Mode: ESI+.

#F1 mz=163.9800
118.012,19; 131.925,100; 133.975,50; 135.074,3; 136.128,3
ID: Reads as inorganic or metal-containing ion. Retention time: 1162 s.

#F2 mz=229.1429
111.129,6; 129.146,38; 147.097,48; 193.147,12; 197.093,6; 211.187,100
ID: Best ion formula, uncertain: C12H21O4+. This scan alone may not settle the call. Some main peaks are unassigned, so the spectrum may be mixed. Retention time: 1162 s.

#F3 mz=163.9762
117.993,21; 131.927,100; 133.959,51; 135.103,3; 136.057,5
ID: Reads as inorganic or metal-containing ion. This scan alone may not settle the call. Retention time: 1163 s.

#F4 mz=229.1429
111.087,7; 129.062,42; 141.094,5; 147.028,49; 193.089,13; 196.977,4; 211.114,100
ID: Best ion formula, uncertain: C12H21O4+. This scan alone may not settle the call. Some main peaks are unassigned, so the spectrum may be mixed. Retention time: 1163 s.

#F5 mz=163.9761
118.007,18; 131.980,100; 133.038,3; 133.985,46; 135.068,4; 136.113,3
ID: Reads as inorganic or metal-containing ion. This scan alone may not settle the call. Retention time: 1164 s.

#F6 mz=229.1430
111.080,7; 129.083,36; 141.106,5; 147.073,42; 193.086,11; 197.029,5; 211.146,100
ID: Best ion formula, uncertain: C12H21O4+. This scan alone may not settle the call. Some main peaks are unassigned, so the spectrum may be mixed. Retention time: 1164 s.

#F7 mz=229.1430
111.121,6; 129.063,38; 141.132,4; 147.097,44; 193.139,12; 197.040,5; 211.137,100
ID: Best ion formula, uncertain: C12H21O4+. This scan alone may not settle the call. Some main peaks are unassigned, so the spectrum may be mixed. Retention time: 1165 s.

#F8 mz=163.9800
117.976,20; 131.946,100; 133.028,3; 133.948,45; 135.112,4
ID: Reads as inorganic or metal-containing ion. Retention time: 1165 s.

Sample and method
Organism or sample type: Homo sapiens
Instrument: LTQ Orbitrap Velos (Thermo Scientific)
Preparation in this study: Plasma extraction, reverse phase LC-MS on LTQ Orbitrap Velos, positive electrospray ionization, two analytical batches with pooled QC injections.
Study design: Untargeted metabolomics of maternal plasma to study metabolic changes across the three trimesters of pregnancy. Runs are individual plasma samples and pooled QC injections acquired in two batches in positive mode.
Run details: material: maternal plasma
Title: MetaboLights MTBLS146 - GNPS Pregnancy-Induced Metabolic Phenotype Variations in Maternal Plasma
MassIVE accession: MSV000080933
